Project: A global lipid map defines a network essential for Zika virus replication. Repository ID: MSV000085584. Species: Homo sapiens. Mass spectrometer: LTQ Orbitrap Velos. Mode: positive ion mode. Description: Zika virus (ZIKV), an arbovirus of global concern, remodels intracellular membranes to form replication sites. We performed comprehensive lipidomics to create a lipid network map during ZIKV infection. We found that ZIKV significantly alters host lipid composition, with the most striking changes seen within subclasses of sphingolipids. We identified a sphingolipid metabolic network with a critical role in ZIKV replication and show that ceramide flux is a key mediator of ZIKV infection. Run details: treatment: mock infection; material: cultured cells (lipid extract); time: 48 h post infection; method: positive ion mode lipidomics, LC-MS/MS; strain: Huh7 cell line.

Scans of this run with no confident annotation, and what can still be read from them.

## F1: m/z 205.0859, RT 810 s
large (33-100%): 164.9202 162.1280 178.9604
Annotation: Reads as inorganic or metal-containing ion. A better scan would help confirm this. (p = 0.78)

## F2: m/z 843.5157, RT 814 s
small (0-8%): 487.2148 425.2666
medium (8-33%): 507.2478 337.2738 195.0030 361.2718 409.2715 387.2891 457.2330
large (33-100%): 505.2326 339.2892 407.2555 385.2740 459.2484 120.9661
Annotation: Ion formula probably C46H77NaO10P+.
Peaks: 195.0030 C3H9NaO6P+ | 337.2738 C21H37O3+ | 339.2892 C21H39O3+ | 385.2740 C25H37O3+ | 387.2891 C25H39O3+

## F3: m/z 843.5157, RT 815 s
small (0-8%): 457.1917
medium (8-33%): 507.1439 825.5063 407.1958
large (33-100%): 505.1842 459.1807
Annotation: Ion formula probably C46H77NaO10P+. A better scan would help confirm this. Some main peaks are unassigned, so the spectrum may be mixed.
